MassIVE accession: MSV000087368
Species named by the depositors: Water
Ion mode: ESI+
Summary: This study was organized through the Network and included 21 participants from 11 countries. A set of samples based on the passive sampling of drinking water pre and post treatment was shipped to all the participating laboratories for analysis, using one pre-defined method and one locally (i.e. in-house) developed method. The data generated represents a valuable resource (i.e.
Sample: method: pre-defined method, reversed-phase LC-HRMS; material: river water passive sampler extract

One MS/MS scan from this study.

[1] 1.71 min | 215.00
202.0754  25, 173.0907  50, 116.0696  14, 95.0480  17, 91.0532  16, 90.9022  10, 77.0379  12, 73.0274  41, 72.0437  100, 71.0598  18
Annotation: No confident formula. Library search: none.
